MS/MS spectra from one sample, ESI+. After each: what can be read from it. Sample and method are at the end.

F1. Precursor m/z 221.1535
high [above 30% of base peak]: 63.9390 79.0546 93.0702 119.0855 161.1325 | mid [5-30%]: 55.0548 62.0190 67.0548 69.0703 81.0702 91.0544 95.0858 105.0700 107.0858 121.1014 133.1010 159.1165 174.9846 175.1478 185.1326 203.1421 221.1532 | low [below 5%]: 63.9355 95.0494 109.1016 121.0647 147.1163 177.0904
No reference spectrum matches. No confident formula. By mass alone: 161.1325 C12H17+, 119.0855 C9H11+, 107.0858 C8H11+, 93.0702 C7H9+, 79.0546 C6H7+. RT = 2.7 min

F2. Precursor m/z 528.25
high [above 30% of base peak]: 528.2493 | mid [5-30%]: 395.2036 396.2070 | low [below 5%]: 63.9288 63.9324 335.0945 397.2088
Tentative composition C24H40NaO11+. What was isolated is the M+1 isotope of that ion. Estimated probability 0.51. RT = 3.0 min

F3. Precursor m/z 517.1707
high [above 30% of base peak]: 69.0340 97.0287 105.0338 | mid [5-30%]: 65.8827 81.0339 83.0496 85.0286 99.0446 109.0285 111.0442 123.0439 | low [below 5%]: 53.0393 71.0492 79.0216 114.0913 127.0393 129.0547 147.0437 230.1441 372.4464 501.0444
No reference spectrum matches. No confident formula. By mass alone: 123.0439 C7H7O2+, 97.0287 C5H5O2+, 85.0286 C4H5O2+, 83.0496 C5H7O+, 69.0340 C4H5O+. RT = 3.1 min

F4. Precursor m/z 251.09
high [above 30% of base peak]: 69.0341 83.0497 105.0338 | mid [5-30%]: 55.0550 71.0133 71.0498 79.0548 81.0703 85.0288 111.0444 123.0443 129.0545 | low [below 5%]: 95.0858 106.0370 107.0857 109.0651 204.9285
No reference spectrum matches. No confident formula. By mass alone: 123.0443 C7H7O2+, 111.0444 C6H7O2+, 85.0288 C4H5O2+, 83.0497 C5H7O+, 69.0341 C4H5O+. RT = 3.9 min

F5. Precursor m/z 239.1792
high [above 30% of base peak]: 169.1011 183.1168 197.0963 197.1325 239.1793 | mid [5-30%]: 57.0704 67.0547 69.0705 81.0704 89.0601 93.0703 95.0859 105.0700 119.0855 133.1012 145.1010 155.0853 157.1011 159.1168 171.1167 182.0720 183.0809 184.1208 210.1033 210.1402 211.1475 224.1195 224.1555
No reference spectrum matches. No confident formula. By mass alone: 171.1167 C13H15+, 169.1011 C13H13+, 119.0855 C9H11+, 95.0859 C7H11+, 81.0704 C6H9+. RT = 4.7 min

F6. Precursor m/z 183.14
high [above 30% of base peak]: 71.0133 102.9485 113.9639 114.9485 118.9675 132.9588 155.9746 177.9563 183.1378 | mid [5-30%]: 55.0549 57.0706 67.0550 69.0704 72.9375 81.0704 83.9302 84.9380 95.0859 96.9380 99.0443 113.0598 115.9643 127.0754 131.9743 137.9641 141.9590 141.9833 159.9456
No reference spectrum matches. No confident formula. By mass alone: 113.0598 C6H9O2+, 99.0443 C5H7O2+, 95.0859 C7H11+, 81.0704 C6H9+, 71.0133 C3H3O2+. RT = 6.3 min

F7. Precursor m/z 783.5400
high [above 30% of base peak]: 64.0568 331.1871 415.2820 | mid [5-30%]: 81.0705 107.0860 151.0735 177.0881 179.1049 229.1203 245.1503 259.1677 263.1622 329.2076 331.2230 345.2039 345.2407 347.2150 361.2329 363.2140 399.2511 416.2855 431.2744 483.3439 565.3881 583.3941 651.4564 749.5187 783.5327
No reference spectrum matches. No confident formula. By mass alone: 107.0860 C8H11+, 81.0705 C6H9+. RT = 6.8 min

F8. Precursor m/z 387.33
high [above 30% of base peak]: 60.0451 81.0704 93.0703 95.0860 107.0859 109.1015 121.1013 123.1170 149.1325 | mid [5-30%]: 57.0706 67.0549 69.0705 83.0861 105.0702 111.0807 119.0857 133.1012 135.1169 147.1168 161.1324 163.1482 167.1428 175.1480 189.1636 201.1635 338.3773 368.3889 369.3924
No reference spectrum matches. No confident formula. By mass alone: 123.1170 C9H15+, 109.1015 C8H13+, 107.0859 C8H11+, 95.0860 C7H11+, 81.0704 C6H9+. RT = 6.9 min

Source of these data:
Species: Euphorbiaceae
Instrument: Q-Exactive Plus
Preparation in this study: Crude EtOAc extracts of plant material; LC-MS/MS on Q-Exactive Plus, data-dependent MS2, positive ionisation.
Setting: New Caledonia
Method: Q-Exactive Plus, ddMS2, positive mode
Extract: ethyl acetate
Material: plant crude extract
Data set: New Caledonian Euphorbiaceae part2
